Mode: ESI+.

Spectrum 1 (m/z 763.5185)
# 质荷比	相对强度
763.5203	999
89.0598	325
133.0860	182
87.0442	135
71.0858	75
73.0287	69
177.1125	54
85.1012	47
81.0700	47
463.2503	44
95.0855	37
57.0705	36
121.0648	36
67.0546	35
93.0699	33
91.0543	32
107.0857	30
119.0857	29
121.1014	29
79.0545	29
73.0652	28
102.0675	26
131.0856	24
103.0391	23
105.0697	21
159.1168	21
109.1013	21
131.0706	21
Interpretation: Small ions: 159.1168 C12H15+, 131.0856 C10H11+, 131.0706 C6H11O3+, 121.1014 C9H13+, 121.0648 C8H9O+, 119.0857 C9H11+, 109.1013 C8H13+, 107.0857 C8H11+, 105.0697 C8H9+, 103.0391 C4H7O3+, 95.0855 C7H11+, 93.0699 C7H9+, 91.0543 C7H7+, 89.0598 C4H9O2+, 87.0442 C4H7O2+, 85.1012 C6H13+, 81.0700 C6H9+, 79.0545 C6H7+, 73.0652 C4H9O+, 73.0287 C3H5O2+, 71.0858 C5H11+, 67.0546 C5H7+, 57.0705 C4H9+. Often a marker: 89.0598 (polyethylene glycol unit); isomers are possible. Eluted at 6.8 min.

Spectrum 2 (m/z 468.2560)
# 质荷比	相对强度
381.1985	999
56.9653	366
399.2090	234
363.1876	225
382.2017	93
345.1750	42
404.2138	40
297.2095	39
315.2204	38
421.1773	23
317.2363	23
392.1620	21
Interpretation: Best ion formula, uncertain: C22H39NNaO8+. Another ion of the same compound would help confirm this. Some main peaks are unassigned, so the spectrum may be mixed. Eluted at 5.8 min.

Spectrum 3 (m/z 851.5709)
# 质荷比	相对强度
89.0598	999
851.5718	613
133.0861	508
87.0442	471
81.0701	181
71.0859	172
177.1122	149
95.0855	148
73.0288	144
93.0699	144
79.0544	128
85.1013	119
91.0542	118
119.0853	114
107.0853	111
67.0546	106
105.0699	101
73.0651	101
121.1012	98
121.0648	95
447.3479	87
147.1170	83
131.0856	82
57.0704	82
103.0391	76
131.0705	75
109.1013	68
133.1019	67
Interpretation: Small ions: 147.1170 C11H15+, 131.0856 C10H11+, 131.0705 C6H11O3+, 121.1012 C9H13+, 121.0648 C8H9O+, 119.0853 C9H11+, 109.1013 C8H13+, 107.0853 C8H11+, 105.0699 C8H9+, 103.0391 C4H7O3+, 95.0855 C7H11+, 93.0699 C7H9+, 91.0542 C7H7+, 89.0598 C4H9O2+, 87.0442 C4H7O2+, 85.1013 C6H13+, 81.0701 C6H9+, 79.0544 C6H7+, 73.0651 C4H9O+, 73.0288 C3H5O2+, 71.0859 C5H11+, 67.0546 C5H7+, 57.0704 C4H9+. Often a marker: 89.0598 (polyethylene glycol unit); isomers are possible. Eluted at 6.8 min.

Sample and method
Sample origin: Homo sapiens
Acquired on: Q Exactive
Study design: Untargeted metabolomics of stool from healthy participants, part of a study of eating behavior development.
This injection: extract: ethanol-water (9:1); material: stool; clinical group: healthy; method: C18 RP-UHPLC, Q Exactive, positive mode
Project: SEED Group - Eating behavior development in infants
